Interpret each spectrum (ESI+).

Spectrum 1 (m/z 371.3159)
369.3166 9
355.0736 3
354.3604 4
352.3553 7
328.3276 3
311.3010 2
310.3029 2
260.1971 3
259.1926 10
251.7800 2
241.1825 6
147.0661 34 C6H11O4+
147.0457 4
133.0639 2
130.0572 4
129.0831 2
129.0554 100 C6H9O3+
128.8710 3
123.1146 2
113.1354 2
112.1231 3
111.0913 4
111.0434 14 C6H7O2+
109.0988 3
101.0591 11 C5H9O2+
97.1059 3
91.0229 3
83.0500 5 C5H7O+
Interpretation: Composition C22H43O4+; not identified further. This scan alone may not settle the call. RT 8.3 min.

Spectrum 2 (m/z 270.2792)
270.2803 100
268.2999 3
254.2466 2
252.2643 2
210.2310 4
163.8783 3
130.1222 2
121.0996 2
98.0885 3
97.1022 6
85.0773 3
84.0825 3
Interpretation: Ion formula probably C17H36NO+. RT 8.1 min.

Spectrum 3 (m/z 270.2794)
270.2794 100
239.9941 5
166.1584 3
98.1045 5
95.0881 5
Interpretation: Composition C17H36NO+; not identified further. This scan alone may not settle the call. RT 8.0 min.

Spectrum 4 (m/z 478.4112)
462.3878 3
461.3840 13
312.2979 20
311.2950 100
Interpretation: Composition C26H56NO6+; not identified further. Much of the strong signal is not assigned to this ion. RT 8.1 min.

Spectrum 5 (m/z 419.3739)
419.3716 100 precursor
417.3155 6
377.2186 4
340.2093 3
313.3089 6
286.2494 4
269.2916 5
248.2153 5
225.2693 6
219.1172 4
209.1506 4
195.1228 55 C8H19O5+
177.1111 20
169.1948 4 C12H25+
155.1826 4
151.0924 5
139.1481 4 C10H19+
135.0867 5
133.0859 43
127.1514 9
127.0536 4
125.1344 4
115.0745 3 C6H11O2+
113.1334 4 C8H17+
97.1017 5 C7H13+
90.0635 8
89.0592 65
83.0840 9
Interpretation: [M+H]+ of C24H50O5; a weak lead is 2-[2-[2-(2-hexadecoxyethoxy)ethoxy]ethoxy]ethanol, CCCCCCCCCCCCCCCCOCCOCCOCCOCCO or something close to it. This scan alone may not settle the call. RT 7.9 min.
Candidates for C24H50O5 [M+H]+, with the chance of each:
  2-[2-[2-(2-hexadecoxyethoxy)ethoxy]ethoxy]ethanol, CCCCCCCCCCCCCCCCOCCOCCOCCOCCO (0.61)
  not listed (0.39)

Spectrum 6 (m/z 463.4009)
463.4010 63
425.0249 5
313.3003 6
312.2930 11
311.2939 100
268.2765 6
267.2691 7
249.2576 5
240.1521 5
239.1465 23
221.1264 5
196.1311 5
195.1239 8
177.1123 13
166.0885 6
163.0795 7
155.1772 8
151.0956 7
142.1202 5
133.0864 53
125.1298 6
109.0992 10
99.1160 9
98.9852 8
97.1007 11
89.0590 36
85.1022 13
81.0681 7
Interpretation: Composition C26H55O6+; not identified further. This scan alone may not settle the call. RT 7.9 min.

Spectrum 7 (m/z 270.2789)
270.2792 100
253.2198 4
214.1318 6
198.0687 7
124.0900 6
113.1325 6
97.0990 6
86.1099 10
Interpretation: Ion formula probably C17H36NO+. RT 8.0 min.

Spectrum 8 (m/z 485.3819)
485.3812 100 precursor
483.3538 1
474.8637 1
437.2446 1
338.4090 1
321.2312 1
312.2948 3
311.2949 16 C20H39O2+
267.2685 1 C18H35O+
232.1276 1
177.1141 1
166.0897 2
139.1463 1
133.0855 2
127.1478 1
125.1332 2 C9H17+
115.1115 1 C7H15O+
111.1153 1
100.1219 1
97.1016 1
95.0851 1 C7H11+
89.0605 1
85.0997 1
83.0865 1 C6H11+
81.0666 1
81.0296 1
Interpretation: Ion formula probably C28H53O6+. This scan alone may not settle the call. RT 7.9 min.
Candidates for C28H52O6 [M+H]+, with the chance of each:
  C=C(C)C(=O)OCCOCCOCCOC(=O)CCCCCCCCCCCCCCCCC (0.15)
  not listed (0.85)

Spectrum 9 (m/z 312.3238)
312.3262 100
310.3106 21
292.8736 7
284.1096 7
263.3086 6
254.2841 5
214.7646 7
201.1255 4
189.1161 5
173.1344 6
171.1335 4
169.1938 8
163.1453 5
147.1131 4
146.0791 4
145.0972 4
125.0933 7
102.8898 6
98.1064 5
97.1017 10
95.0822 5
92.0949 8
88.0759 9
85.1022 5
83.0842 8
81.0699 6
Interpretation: By mass alone: 97.1017 C7H13+, 88.0759 C4H10NO+, 81.0699 C6H9+. RT 8.0 min.

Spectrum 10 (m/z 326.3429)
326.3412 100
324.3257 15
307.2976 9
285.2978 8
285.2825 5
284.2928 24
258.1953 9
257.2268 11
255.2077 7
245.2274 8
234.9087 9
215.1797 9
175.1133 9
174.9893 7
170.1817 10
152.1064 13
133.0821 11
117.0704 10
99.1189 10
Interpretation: Ion formula probably C21H44NO+. This scan alone may not settle the call. RT 8.3 min.

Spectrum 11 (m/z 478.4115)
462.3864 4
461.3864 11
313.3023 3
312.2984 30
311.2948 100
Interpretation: Composition C26H56NO6+; not identified further. Much of the strong signal is not assigned to this ion. RT 8.1 min.

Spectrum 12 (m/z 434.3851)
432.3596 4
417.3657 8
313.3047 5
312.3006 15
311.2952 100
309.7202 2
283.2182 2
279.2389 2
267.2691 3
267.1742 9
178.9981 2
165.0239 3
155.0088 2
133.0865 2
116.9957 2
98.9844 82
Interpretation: Composition C24H52NO5+; not identified further. Much of the strong signal is not assigned to this ion. RT 8.2 min.

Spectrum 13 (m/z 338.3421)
338.3419 100 precursor
322.3195 4
321.3145 18 C22H41O+ (NH3 lost)
303.3042 7 C22H39+ (H2O + NH3 lost)
282.2768 2
254.2470 3
240.2283 2
226.2133 2
212.2037 1
198.1862 2 C12H24NO+
163.1469 2
156.1371 1
149.1331 2 C11H17+
135.1157 4
128.1063 3 C7H14NO+
125.1339 2
125.0964 4 C8H13O+
121.1017 3 C9H13+
114.0910 3 C6H12NO+
111.1163 5 C8H15+
109.1001 2
100.0762 2 C5H10NO+
97.1012 3 C7H13+
97.0640 2 C6H9O+
95.0846 3 C7H11+
86.0614 2
83.0853 4 C6H11+
81.0699 4 C6H9+
Interpretation: Tentatively the lipid FA 22:1 amide (C22H43NO, [M+H]+). RT 8.3 min.

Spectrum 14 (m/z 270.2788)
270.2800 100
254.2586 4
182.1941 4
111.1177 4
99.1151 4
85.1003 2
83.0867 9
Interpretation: Composition C17H36NO+; not identified further. This scan alone may not settle the call. RT 8.0 min.

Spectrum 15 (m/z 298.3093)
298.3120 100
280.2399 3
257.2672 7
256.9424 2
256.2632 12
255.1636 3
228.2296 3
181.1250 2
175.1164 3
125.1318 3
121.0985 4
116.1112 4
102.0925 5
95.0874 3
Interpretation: Composition C19H40NO+; not identified further. This scan alone may not settle the call. RT 7.9 min.

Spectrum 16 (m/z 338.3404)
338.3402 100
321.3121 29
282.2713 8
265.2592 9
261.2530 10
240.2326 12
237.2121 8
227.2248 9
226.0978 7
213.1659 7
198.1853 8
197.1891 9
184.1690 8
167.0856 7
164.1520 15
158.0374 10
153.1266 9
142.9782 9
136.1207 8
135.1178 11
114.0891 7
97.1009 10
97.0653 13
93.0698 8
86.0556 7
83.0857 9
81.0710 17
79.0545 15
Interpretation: Composition C22H44NO+; not identified further. This scan alone may not settle the call. RT 8.3 min.

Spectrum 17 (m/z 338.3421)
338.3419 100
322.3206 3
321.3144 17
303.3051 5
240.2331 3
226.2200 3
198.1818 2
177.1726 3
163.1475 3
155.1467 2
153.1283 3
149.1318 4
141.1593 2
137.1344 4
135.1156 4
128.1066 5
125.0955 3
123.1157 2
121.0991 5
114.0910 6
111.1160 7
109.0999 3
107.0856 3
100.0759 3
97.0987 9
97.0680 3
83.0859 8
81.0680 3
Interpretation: Composition C22H44NO+; not identified further. This scan alone may not settle the call. RT 8.3 min.

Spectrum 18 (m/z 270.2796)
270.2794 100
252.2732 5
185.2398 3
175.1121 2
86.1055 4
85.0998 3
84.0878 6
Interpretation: Composition C17H36NO+; not identified further. This scan alone may not settle the call. RT 8.2 min.

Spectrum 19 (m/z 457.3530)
457.3526 75 precursor
455.3633 4
455.3073 2
445.8464 3
393.3741 2
335.2931 2
330.2180 3
314.2782 2
313.2949 3
312.2940 20
312.0841 2
311.2939 100 C20H39O2+
307.7030 3
268.2681 2
258.2309 3
229.0479 3
221.1544 3
177.1105 2
136.0750 3
120.0844 3
95.0821 2
90.0650 2
89.0582 2
Interpretation: Ion formula probably C26H49O6+. This scan alone may not settle the call. RT 8.0 min.

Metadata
Species: Homo sapiens
MS platform: maXis impact HD
This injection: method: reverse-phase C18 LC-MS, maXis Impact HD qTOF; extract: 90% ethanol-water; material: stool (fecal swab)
Dataset: American Gut Phase 1 - Metabolomics
Repository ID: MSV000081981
